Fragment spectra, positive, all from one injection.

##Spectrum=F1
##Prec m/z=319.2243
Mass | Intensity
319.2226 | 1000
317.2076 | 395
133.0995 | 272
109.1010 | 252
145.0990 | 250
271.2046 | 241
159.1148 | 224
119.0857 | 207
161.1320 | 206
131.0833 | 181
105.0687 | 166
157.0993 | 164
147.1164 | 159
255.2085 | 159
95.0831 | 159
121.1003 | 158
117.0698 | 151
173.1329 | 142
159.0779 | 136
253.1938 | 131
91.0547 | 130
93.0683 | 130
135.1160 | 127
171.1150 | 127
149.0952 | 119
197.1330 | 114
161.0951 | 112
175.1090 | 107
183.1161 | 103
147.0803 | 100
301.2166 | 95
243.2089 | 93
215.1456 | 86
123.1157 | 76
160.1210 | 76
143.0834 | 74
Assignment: Losses from the precursor: CH2O2 + H2O to 255.2085. By mass alone: 161.1320 C12H17+, 149.0952 C10H13O+, 135.1160 C10H15+, 123.1157 C9H15+, 117.0698 C9H9+, 109.1010 C8H13+, 105.0687 C8H9+. No confident formula. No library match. Retention time: 370 s.

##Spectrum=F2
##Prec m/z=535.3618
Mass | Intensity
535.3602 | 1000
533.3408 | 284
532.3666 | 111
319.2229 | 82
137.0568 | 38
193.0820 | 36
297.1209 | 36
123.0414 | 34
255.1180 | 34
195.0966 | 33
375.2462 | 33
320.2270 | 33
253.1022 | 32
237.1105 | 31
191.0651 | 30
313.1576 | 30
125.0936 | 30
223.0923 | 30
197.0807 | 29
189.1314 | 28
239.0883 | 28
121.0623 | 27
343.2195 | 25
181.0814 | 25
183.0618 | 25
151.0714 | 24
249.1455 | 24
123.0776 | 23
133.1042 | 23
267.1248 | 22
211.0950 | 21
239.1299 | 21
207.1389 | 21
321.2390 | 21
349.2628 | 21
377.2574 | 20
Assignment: No confident formula. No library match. Retention time: 429 s.

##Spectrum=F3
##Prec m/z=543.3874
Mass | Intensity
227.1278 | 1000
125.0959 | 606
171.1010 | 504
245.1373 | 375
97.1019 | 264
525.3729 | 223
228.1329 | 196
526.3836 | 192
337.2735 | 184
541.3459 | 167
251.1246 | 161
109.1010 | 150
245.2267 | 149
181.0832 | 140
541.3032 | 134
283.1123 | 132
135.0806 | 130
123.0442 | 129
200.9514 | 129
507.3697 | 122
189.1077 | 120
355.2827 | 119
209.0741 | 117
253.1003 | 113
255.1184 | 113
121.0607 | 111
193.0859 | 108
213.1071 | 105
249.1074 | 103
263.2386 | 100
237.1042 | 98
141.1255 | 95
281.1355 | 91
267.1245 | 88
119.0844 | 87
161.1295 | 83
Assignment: Ion C30H55O8+, likely [M+H]+ of C30H54O8; structure open. Retention time: 448 s.

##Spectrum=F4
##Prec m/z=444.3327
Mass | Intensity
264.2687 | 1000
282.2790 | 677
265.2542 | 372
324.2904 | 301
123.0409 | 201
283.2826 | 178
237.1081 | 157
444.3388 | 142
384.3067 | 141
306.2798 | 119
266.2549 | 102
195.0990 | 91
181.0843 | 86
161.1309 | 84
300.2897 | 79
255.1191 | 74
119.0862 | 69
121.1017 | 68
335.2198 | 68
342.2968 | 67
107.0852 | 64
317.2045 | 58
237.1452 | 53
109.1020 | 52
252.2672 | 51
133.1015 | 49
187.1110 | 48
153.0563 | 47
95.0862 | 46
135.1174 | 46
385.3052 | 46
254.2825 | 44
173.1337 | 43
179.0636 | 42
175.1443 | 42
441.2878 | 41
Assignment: Losses from the precursor: C6H10O5 to 282.2790, C6H12O6 to 264.2687. By mass alone: 161.1309 C12H17+, 107.0852 C8H11+. No confident formula. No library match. Retention time: 440 s.

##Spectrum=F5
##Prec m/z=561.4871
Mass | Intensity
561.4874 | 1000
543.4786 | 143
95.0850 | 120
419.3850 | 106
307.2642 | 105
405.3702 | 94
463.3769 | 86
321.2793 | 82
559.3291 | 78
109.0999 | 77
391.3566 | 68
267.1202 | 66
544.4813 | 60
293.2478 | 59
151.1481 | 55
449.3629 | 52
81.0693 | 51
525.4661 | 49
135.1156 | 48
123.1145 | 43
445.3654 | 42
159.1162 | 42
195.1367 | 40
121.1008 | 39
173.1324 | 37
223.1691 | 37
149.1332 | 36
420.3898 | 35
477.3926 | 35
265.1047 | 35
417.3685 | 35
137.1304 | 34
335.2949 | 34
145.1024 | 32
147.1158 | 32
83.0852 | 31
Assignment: Ion formula probably C36H65O4+. This spectrum alone may not be enough to confirm it. Retention time: 391 s.

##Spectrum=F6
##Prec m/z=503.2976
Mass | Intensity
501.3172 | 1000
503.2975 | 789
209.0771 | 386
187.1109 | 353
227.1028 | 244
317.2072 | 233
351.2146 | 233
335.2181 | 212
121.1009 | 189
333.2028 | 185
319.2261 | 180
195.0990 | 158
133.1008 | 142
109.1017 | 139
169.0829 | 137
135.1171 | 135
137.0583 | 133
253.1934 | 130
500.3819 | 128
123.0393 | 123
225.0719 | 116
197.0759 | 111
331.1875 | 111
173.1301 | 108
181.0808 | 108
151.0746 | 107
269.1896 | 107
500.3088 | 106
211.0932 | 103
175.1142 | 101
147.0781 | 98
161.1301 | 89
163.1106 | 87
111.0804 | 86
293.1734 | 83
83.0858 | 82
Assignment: By mass alone: 163.1106 C11H15O+, 151.0746 C9H11O2+, 111.0804 C7H11O+. No confident formula. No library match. Retention time: 396 s.

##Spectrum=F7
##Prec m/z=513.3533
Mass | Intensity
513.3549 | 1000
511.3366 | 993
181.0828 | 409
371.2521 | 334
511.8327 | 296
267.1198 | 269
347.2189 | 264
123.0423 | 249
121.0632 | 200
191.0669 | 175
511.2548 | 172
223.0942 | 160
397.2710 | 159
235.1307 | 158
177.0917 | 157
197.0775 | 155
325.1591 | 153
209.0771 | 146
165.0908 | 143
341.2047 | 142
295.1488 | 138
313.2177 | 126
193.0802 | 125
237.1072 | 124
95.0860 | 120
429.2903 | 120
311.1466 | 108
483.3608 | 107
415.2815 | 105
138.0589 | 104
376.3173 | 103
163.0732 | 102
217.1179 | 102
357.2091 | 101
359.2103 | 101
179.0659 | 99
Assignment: Ion formula probably C30H50NaO5+. Retention time: 467 s.

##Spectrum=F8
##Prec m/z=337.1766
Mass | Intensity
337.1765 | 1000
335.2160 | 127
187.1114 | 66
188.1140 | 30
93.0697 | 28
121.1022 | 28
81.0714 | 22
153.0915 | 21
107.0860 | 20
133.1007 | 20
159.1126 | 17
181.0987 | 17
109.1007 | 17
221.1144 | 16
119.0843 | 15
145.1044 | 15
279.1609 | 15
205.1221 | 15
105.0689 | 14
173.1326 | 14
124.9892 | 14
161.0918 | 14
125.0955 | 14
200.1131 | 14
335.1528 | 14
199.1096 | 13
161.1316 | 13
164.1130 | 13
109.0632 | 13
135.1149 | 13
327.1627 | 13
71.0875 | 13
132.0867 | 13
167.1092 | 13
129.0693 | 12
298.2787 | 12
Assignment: Ion formula probably C20H26NaO3+. Retention time: 358 s.

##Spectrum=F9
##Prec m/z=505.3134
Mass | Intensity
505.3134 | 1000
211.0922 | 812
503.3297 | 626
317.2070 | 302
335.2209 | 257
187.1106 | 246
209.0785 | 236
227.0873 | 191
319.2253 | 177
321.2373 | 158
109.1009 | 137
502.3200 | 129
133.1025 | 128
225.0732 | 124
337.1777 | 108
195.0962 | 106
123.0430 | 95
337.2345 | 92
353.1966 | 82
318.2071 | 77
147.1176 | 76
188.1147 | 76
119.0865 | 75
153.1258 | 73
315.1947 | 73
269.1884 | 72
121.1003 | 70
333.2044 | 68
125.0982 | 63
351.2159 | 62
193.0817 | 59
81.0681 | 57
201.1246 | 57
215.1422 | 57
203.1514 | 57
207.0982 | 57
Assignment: Ion formula probably C27H46NaO7+. A better scan would help confirm this. Retention time: 399 s.
Assigned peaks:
  109.1009 C8H13+
  153.1258 C10H17O+
  187.1106 C13H15O+
  193.0817 C9H14NaO3+
  201.1246 C12H18NaO+
  207.0982 C10H16NaO3+
  211.0922 C9H16NaO4+
  215.1422 C15H19O+
  227.0873 C9H16NaO5+
  269.1884 C19H25O+
  317.2070 C18H30NaO3+
  319.2253 C20H31O3+
  321.2373 C18H34NaO3+
  333.2044 C20H29O4+
  335.2209 C20H31O4+
  337.2345 C20H33O4+
  351.2159 C20H31O5+
  505.3134 precursor

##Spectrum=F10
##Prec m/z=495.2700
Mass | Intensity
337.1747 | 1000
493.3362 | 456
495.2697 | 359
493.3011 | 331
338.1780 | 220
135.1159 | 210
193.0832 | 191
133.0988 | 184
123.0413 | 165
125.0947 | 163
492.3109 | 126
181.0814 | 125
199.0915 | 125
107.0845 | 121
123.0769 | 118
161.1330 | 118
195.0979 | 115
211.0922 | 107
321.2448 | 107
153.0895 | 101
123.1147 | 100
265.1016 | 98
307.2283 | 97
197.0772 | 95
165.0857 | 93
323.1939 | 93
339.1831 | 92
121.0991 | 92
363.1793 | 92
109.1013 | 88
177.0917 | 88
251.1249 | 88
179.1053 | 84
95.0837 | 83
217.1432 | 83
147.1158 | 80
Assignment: Ion formula probably C28H40NaO6+. Retention time: 415 s.
Assigned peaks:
  107.0845 C8H11+
  109.1013 C8H13+
  123.0769 C6H12NaO+
  125.0947 C8H13O+
  135.1159 C10H15+
  147.1158 C11H15+
  153.0895 C9H13O2+
  179.1053 C11H15O2+
  193.0832 C9H14NaO3+
  195.0979 C9H16NaO3+
  197.0772 C8H14NaO4+
  211.0922 C9H16NaO4+
  251.1249 C12H20NaO4+
  337.1747 C20H26NaO3+
  363.1793 C20H27O6+
  495.2697 precursor

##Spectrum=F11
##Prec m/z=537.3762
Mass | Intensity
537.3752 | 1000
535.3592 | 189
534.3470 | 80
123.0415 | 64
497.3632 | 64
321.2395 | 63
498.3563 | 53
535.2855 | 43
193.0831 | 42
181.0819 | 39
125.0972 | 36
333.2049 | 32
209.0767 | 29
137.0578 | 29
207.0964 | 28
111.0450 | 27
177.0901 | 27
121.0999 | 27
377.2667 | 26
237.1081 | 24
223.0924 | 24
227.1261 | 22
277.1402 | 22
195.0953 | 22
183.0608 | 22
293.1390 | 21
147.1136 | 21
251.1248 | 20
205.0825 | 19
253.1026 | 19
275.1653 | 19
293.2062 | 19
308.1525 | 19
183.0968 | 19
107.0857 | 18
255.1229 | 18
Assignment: No confident formula. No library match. Retention time: 447 s.

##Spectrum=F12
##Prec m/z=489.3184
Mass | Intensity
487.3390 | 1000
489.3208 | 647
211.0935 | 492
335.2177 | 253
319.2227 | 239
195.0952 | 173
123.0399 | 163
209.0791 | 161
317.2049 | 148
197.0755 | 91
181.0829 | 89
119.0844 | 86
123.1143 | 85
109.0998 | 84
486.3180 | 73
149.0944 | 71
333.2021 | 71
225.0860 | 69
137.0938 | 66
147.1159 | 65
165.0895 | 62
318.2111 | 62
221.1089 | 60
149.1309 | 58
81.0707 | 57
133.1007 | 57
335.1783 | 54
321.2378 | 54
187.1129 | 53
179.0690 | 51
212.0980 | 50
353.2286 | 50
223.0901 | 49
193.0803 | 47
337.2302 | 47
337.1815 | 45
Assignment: By mass alone: 147.1159 C11H15+, 119.0844 C9H11+. No confident formula. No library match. Retention time: 433 s.

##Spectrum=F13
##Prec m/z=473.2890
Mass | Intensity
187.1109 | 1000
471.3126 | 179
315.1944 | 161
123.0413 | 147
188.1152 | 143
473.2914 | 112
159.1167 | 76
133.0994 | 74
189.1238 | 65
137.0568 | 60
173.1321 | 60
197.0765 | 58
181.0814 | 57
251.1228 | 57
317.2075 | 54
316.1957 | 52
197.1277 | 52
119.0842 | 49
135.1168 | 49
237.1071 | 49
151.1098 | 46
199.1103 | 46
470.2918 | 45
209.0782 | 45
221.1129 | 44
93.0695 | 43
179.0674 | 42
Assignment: Ion formula probably C28H41O6+. Retention time: 411 s.
Assigned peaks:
  93.0695 C7H9+
  119.0842 C9H11+
  135.1168 C10H15+
  159.1167 C12H15+
  173.1321 C13H17+
  187.1109 C13H15O+
  199.1103 C14H15O+
  315.1944 C20H27O3+
  473.2914 precursor

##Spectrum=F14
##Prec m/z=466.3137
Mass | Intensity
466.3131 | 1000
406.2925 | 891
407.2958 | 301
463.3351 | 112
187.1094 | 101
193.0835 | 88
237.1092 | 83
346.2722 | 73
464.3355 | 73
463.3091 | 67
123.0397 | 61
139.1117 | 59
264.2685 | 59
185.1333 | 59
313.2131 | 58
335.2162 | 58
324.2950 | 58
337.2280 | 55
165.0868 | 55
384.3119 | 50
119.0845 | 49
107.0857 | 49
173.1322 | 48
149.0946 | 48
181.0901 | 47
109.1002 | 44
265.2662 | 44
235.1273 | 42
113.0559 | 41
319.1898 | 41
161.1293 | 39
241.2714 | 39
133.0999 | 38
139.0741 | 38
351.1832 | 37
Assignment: Ion formula probably C26H44NO6+. A better scan would help confirm this. Retention time: 439 s.
Assigned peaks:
  107.0857 C8H11+
  109.1002 C8H13+
  119.0845 C9H11+
  139.0741 C8H11O2+
  139.1117 C9H15O+
  149.0946 C10H13O+
  173.1322 C13H17+
  346.2722 C22H36NO2+
  406.2925 C24H40NO4+
  466.3131 precursor

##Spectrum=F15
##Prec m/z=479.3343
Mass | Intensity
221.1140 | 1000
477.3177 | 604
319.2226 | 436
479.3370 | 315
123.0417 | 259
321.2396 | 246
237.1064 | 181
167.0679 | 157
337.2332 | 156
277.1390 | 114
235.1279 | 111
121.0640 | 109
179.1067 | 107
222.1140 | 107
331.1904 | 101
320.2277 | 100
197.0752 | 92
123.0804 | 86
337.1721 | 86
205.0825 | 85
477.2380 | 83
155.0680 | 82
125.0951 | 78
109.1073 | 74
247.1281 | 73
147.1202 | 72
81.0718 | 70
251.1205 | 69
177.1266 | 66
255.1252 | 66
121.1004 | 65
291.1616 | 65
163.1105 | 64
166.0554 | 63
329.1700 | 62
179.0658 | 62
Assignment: Ion formula probably C28H47O6+. This spectrum alone may not be enough to confirm it. Much of the strong signal is not assigned to this ion. Retention time: 448 s.

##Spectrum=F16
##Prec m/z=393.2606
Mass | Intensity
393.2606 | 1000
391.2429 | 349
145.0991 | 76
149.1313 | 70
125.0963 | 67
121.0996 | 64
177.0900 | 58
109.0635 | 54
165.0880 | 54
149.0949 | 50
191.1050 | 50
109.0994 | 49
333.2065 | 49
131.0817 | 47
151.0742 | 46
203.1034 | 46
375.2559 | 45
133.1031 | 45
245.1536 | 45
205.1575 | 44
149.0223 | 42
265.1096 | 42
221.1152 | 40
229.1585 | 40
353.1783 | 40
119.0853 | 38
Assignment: By mass alone: 149.1313 C11H17+, 149.0949 C10H13O+, 119.0853 C9H11+. No confident formula. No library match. Retention time: 351 s.

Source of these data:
Source: Mus musculus
Acquired on: maXis
Preparation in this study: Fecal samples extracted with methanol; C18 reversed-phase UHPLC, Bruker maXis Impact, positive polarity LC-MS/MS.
Extract: methanol
Method: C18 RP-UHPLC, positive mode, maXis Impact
Material: feces
Data set: SEED Mouse Fecal
Accession: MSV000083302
